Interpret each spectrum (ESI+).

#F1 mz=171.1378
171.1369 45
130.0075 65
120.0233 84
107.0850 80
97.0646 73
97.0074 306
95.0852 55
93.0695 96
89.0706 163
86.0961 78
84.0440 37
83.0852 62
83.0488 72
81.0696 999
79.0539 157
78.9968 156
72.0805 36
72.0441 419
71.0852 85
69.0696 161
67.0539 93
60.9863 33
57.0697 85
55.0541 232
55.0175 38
C10H19O2+; most likely C10H18O2 as [M+H]+. No structure assigned. (p = 0.78). Elutes at 5.2 min.
Peaks: 171.1369 C10H19O2+ precursor | 107.0850 C8H11+ loss of C2H8O2 | 97.0646 C6H9O+ loss of C4H10O | 95.0852 C7H11+ loss of C3H8O2 | 93.0695 C7H9+ loss of C3H10O2 | 83.0852 C6H11+ loss of C4H8O2 | 83.0488 C5H7O+ loss of C5H12O | 81.0696 C6H9+ loss of C4H10O2 | 79.0539 C6H7+ loss of C4H12O2 | 71.0852 C5H11+ | 69.0696 C5H9+ | 67.0539 C5H7+ | 57.0697 C4H9+ | 55.0541 C4H7+

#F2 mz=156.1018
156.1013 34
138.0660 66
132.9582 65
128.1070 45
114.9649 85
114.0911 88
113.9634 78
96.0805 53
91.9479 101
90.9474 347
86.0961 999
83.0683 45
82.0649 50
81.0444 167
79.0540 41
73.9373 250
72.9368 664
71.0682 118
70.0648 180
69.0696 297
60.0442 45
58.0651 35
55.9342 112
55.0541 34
Ion formula C8H14NO2+; adduct and structure open. Much of the strong signal is not assigned to this ion. Elutes at 5.3 min.

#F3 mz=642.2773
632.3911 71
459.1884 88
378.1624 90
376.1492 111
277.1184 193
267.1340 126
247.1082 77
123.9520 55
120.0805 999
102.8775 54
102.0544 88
Fragments with one fitting formula: 120.0805 C8H10N+, 102.0544 C4H8NO2+. Commonly read as 120.0805 (phenylalanine immonium), though other structures fit. Elutes at 5.3 min.

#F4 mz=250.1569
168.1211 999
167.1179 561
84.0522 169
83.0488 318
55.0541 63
Fragments with one fitting formula: 167.1179 C9H15N2O+, 55.0541 C4H7+. Elutes at 5.5 min.

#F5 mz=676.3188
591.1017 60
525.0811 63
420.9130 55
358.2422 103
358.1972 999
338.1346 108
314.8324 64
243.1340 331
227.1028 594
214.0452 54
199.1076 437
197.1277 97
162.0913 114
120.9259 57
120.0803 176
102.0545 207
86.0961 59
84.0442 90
Fragments with one fitting formula: 120.0803 C8H10N+, 102.0545 C4H8NO2+, 86.0961 C5H12N+, 84.0442 C4H6NO+. Commonly read as 120.0803 (phenylalanine immonium), though other structures fit. Elutes at 5.6 min.

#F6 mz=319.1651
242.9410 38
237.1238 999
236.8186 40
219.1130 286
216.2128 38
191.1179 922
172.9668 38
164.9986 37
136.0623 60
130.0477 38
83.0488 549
C17H23N2O4+; most likely C17H22N2O4 as [M+H]+. No structure assigned. (p = 0.87). Elutes at 5.7 min.
Peaks: 237.1238 C12H17N2O3+ loss of C5H6O | 219.1130 C12H15N2O2+ | 191.1179 C11H15N2O+ | 83.0488 C5H7O+
Chance of each structure for C17H22N2O4 [M+H]+: 6% [2-(4-morpholin-4-ylanilino)-2-oxoethyl] (E)-pent-2-enoate, CCC=CC(=O)OCC(=O)Nc1ccc(N2CCOCC2)cc1 | 4% CC1CC1C(=O)OCC(=O)Nc1ccc(N2CCOCC2)cc1 | 3% CC(C)=CC(=O)OCC(=O)Nc1ccc(N2CCOCC2)cc1 | 87% not listed

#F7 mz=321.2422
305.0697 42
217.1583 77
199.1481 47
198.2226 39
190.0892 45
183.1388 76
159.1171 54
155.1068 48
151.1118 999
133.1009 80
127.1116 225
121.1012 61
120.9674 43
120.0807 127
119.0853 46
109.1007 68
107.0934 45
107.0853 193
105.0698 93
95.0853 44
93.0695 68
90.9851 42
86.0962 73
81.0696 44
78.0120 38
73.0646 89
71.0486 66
Ranked ion formulas (unconfirmed): C20H33O3+ (score 0.71, explains 76%). If C20H33O3+: fragments: 217.1583 C15H21O+, 159.1171 C12H15+, 155.1068 C9H15O2+, 151.1118 C10H15O+, 133.1009 C10H13+, 127.1116 C8H15O+, 121.1012 C9H13+, 119.0853 C9H11+, 109.1007 C8H13+, 107.0853 C8H11+, 105.0698 C8H9+, 95.0853 C7H11+, 93.0695 C7H9+, 81.0696 C6H9+, 73.0646 C4H9O+, 71.0486 C4H7O+. Elutes at 5.8 min.

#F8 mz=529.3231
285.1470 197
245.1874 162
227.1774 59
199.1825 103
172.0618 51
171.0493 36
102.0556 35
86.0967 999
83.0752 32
Fragments with one fitting formula: 172.0618 C8H6N5+, 86.0967 C5H12N+. Commonly read as 86.0967 (leucine or isoleucine immonium), though other structures fit. Elutes at 6.1 min.

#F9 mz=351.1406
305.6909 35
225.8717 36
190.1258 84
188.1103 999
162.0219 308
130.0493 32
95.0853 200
Fragments with one fitting formula: 95.0853 C7H11+. Ranked ion formulas (unconfirmed): C14H27N2O4S2+ (score 0.36, explains 87%). Elutes at 6.4 min.

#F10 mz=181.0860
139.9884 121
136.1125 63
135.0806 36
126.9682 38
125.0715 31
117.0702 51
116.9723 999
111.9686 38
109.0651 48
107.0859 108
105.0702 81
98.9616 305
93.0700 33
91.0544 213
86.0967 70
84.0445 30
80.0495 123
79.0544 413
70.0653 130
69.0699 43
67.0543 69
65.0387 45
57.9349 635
Mass differences fit C2H2O3 to 107.0859. Fragments with one fitting formula: 117.0702 C9H9+, 107.0859 C8H11+, 105.0702 C8H9+, 91.0544 C7H7+, 79.0544 C6H7+, 70.0653 C4H8N+, 67.0543 C5H7+. Commonly read as 91.0544 (benzyl or tropylium), though other structures fit. Elutes at 6.7 min.

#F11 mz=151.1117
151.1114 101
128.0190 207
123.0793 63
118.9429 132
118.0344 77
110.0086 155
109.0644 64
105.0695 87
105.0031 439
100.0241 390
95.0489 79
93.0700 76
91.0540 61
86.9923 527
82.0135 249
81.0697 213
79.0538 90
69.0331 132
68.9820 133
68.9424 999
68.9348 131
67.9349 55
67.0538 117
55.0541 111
Ion formula C10H15O+; adduct and structure open. Much of the strong signal is not assigned to this ion. Elutes at 6.8 min.

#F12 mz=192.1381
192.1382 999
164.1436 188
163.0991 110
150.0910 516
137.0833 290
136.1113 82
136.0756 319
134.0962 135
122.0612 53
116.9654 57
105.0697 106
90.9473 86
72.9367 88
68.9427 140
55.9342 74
C12H18NO+; most likely C12H17NO as [M+H]+. No structure assigned. (p = 0.87). Elutes at 7.2 min.
Peaks: 192.1382 C12H18NO+ precursor | 164.1436 C11H18N+ loss of CO | 163.0991 C10H13NO+• | 150.0910 C9H12NO+ loss of C3H6 | 137.0833 C8H11NO+• | 136.1113 C9H14N+ loss of C3H4O | 136.0756 C8H10NO+ loss of C4H8 | 134.0962 C9H12N+ loss of C3H6O | 105.0697 C8H9+ loss of C4H9NO
Chance of each structure for C12H17NO [M+H]+: 17% 2,2,6,7-tetramethyl-3H-1-benzofuran-5-amine, Cc1c(N)cc2c(c1C)OC(C)(C)C2 | 83% not listed

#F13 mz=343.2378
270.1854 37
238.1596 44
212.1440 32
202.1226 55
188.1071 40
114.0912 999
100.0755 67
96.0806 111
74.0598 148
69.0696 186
Best ion formula, uncertain: C21H31N2O2+. (p = 0.73). Elutes at 7.6 min.
Peaks: 238.1596 C17H20N+ | 202.1226 C13H16NO+ | 188.1071 C12H14NO+ | 114.0912 C6H12NO+ | 100.0755 C5H10NO+ | 96.0806 C6H10N+ | 74.0598 C3H8NO+ | 69.0696 C5H9+

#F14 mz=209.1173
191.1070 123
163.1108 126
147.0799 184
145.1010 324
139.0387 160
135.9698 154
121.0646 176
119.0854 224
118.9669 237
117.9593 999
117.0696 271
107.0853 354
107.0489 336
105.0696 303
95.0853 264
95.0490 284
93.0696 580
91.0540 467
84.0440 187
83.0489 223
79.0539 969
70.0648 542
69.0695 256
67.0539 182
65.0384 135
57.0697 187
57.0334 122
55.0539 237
Mass differences fit H2O to 191.1070, CH2O2 to 163.1108, CH2O2 + H2O to 145.1010. Fragments with one fitting formula: 145.1010 C11H13+, 139.0387 C7H7O3+, 121.0646 C8H9O+, 119.0854 C9H11+, 117.0696 C9H9+, 107.0853 C8H11+, 107.0489 C7H7O+, 105.0696 C8H9+, 95.0853 C7H11+, 95.0490 C6H7O+, 93.0696 C7H9+, 91.0540 C7H7+, 83.0489 C5H7O+, 79.0539 C6H7+, 70.0648 C4H8N+, 69.0695 C5H9+, 67.0539 C5H7+, 65.0384 C5H5+, 57.0697 C4H9+, 57.0334 C3H5O+, 55.0539 C4H7+. Commonly read as 91.0540 (benzyl or tropylium), 70.0648 (proline immonium), though other structures fit. Elutes at 8.3 min.

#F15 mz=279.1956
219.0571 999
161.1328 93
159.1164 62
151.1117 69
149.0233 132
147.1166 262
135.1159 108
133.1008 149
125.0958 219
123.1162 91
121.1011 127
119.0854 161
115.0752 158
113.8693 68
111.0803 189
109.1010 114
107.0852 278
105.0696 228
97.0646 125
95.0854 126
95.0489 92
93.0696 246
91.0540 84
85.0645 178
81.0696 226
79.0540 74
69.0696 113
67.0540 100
Ion formula C17H27O3+; adduct and structure open. (p = 0.99). Elutes at 8.5 min.
Peaks: 161.1328 C12H17+ | 159.1164 C12H15+ | 151.1117 C10H15O+ | 147.1166 C11H15+ | 135.1159 C10H15+ | 133.1008 C10H13+ | 125.0958 C8H13O+ | 123.1162 C9H15+ | 121.1011 C9H13+ | 119.0854 C9H11+ | 115.0752 C6H11O2+ | 111.0803 C7H11O+ | 109.1010 C8H13+ | 107.0852 C8H11+ | 105.0696 C8H9+ | 97.0646 C6H9O+ | 95.0854 C7H11+ | 95.0489 C6H7O+ | 93.0696 C7H9+ | 91.0540 C7H7+ | 85.0645 C5H9O+ | 81.0696 C6H9+ | 79.0540 C6H7+ | 69.0696 C5H9+ | 67.0540 C5H7+

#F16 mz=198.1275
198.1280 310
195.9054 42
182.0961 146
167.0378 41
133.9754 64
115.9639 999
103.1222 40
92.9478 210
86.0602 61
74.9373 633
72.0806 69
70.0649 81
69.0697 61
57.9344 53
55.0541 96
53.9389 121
Ion formula C14H16N+; adduct and structure open. Possibly formed in the source. Much of the strong signal is not assigned to this ion. Elutes at 8.9 min.

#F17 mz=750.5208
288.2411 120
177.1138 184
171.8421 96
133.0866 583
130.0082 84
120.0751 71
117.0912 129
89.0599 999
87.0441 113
Fragments with one fitting formula: 117.0912 C6H13O2+, 89.0599 C4H9O2+, 87.0441 C4H7O2+. Commonly read as 89.0599 (polyethylene glycol unit), though other structures fit. Elutes at 8.9 min.

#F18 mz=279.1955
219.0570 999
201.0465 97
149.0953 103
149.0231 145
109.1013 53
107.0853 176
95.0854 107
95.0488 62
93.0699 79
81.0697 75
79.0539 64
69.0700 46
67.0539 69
Fragments with one fitting formula: 109.1013 C8H13+, 107.0853 C8H11+, 95.0854 C7H11+, 95.0488 C6H7O+, 93.0699 C7H9+, 81.0697 C6H9+, 79.0539 C6H7+, 67.0539 C5H7+. Elutes at 9.1 min.

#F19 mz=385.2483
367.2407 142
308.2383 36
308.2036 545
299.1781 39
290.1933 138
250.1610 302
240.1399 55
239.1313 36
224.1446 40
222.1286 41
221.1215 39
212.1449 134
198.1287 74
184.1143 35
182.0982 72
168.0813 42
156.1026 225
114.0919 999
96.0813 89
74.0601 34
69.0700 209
C23H33N2O3+; most likely C23H32N2O3 as [M+H]+. No structure assigned. (p = 0.82). Elutes at 9.4 min.
Peaks: 168.0813 C12H10N+ | 156.1026 C8H14NO2+ | 114.0919 C6H12NO+ | 96.0813 C6H10N+ | 69.0700 C5H9+

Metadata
Organism or sample type: Amycolatopsis japonicum
MS platform: Orbitrap ID-X
Preparation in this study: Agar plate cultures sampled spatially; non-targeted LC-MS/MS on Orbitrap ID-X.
Setting: agar plate
Project: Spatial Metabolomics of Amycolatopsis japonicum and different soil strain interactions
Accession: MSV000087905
